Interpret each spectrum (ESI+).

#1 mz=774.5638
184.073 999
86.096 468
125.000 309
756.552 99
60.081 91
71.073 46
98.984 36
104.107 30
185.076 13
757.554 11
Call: Main product ions: 184.073 C5H15NO4P+, 86.096 C5H12N+. Ion C42H81NO9P+, likely [M+H]+ of C42H80NO9P; structure open. Likely class: Glycerophospholipids. CE 27.5.

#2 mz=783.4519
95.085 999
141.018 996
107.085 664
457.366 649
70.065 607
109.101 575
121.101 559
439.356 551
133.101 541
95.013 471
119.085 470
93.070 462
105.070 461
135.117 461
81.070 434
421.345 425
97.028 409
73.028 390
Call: By mass alone: 141.018 C6H5O4+, 133.101 C10H13+, 121.101 C9H13+, 109.101 C8H13+, 107.085 C8H11+, 95.085 C7H11+, 95.013 C5H3O2+, 70.065 C4H8N+. Often a marker: 70.065 (proline immonium); isomers are possible. CE 27.5.

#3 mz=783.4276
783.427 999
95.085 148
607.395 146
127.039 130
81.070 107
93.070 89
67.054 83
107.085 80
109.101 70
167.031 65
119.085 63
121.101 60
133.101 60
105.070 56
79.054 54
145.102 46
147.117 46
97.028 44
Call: Losses from the precursor: C6H8O6 to 607.395. By mass alone: 127.039 C6H7O3+, 119.085 C9H11+, 109.101 C8H13+, 107.085 C8H11+, 95.085 C7H11+, 93.070 C7H9+, 81.070 C6H9+, 67.054 C5H7+. CE 27.5.

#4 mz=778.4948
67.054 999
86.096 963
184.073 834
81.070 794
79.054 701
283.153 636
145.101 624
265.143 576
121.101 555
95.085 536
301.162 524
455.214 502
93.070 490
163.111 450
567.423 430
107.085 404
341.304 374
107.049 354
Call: By mass alone: 145.101 C11H13+, 121.101 C9H13+, 95.085 C7H11+, 93.070 C7H9+, 86.096 C5H12N+, 81.070 C6H9+, 79.054 C6H7+, 67.054 C5H7+. CE 27.5.

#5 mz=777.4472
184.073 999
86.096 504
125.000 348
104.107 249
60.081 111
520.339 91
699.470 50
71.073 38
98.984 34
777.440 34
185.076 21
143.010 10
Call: By mass alone: 104.107 C5H14NO+, 86.096 C5H12N+, 60.081 C3H10N+. Often a marker: 104.107 (choline); isomers are possible. CE 27.5.

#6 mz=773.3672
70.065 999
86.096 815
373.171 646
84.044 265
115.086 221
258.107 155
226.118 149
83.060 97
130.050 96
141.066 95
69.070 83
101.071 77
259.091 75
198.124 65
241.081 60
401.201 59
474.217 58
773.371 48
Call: By mass alone: 141.066 C6H9N2O2+, 130.050 C5H8NO3+, 115.086 C5H11N2O+, 86.096 C5H12N+, 84.044 C4H6NO+, 83.060 C4H7N2+, 70.065 C4H8N+, 69.070 C5H9+. Often a marker: 86.096 (leucine or isoleucine immonium), 84.044 (glutamate or glutamine fragment), 70.065 (proline immonium); isomers are possible. CE 27.5.

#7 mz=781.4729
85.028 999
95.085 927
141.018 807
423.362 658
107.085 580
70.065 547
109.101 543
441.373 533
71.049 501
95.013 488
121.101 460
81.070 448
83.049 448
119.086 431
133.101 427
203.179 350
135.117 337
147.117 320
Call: By mass alone: 141.018 C6H5O4+, 109.101 C8H13+, 107.085 C8H11+, 95.085 C7H11+, 95.013 C5H3O2+, 85.028 C4H5O2+, 71.049 C4H7O+, 70.065 C4H8N+. Often a marker: 70.065 (proline immonium); isomers are possible. CE 27.5.

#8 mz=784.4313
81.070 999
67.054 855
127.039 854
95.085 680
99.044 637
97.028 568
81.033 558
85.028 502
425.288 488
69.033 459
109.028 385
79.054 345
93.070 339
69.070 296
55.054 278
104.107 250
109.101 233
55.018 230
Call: By mass alone: 127.039 C6H7O3+, 99.044 C5H7O2+, 97.028 C5H5O2+, 95.085 C7H11+, 85.028 C4H5O2+, 81.070 C6H9+, 81.033 C5H5O+, 67.054 C5H7+. CE 27.5.

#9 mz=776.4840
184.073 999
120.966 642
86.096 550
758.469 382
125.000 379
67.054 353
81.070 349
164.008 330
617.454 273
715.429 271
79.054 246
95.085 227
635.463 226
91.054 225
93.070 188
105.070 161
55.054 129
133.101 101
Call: Losses from the precursor: C2H8NO4P to 635.463. By mass alone: 105.070 C8H9+, 95.085 C7H11+, 93.070 C7H9+, 91.054 C7H7+, 86.096 C5H12N+, 81.070 C6H9+, 79.054 C6H7+, 67.054 C5H7+. Often a marker: 91.054 (benzyl or tropylium); isomers are possible. CE 27.5.

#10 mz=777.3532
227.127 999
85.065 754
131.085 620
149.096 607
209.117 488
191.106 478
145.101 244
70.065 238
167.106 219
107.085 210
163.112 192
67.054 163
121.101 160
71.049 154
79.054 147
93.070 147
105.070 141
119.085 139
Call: By mass alone: 163.112 C11H15O+, 149.096 C10H13O+, 145.101 C11H13+, 131.085 C10H11+, 107.085 C8H11+, 85.065 C5H9O+, 70.065 C4H8N+, 67.054 C5H7+. Often a marker: 70.065 (proline immonium); isomers are possible. CE 27.5.

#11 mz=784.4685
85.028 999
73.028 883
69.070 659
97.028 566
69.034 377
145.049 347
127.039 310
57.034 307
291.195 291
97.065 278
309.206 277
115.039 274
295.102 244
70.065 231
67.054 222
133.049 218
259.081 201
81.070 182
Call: By mass alone: 145.049 C6H9O4+, 127.039 C6H7O3+, 97.028 C5H5O2+, 85.028 C4H5O2+, 73.028 C3H5O2+, 69.070 C5H9+, 69.034 C4H5O+, 57.034 C3H5O+. CE 27.5.

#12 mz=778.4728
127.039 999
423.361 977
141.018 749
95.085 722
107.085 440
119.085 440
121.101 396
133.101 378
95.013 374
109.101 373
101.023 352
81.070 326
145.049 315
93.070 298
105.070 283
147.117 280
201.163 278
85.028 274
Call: Assigned ions: 423.361 C30H47O+, 141.018 C6H5O4+, 127.039 C6H7O3+, 119.085 C9H11+, 107.085 C8H11+, 95.085 C7H11+. Tentative composition C42H68NO12+. CE 27.5.

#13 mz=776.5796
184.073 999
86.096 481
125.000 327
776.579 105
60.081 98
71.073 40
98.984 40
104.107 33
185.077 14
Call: Ion C42H83NO9P+, likely [M+H]+ of C42H82NO9P; structure open. Likely class: Glycerophospholipids. CE 27.5.

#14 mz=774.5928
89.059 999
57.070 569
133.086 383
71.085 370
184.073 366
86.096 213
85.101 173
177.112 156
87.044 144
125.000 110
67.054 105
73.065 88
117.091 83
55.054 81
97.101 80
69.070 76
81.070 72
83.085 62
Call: By mass alone: 133.086 C6H13O3+, 89.059 C4H9O2+, 87.044 C4H7O2+, 86.096 C5H12N+, 85.101 C6H13+, 71.085 C5H11+, 67.054 C5H7+, 57.070 C4H9+. Often a marker: 133.086 (polyethylene glycol unit), 89.059 (polyethylene glycol unit); isomers are possible. CE 27.5.

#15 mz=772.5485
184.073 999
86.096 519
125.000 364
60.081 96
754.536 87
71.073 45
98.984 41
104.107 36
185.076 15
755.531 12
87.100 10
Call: Likely the lipid PC 34:3;O (C42H78NO9P, [M+H]+). CE 27.5.

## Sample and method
Species named by the depositors: Glycine max
Mass spectrometer: Q Exactive
Study: Reference metabolome of Glycine max, several tissues, redundant spectra removed
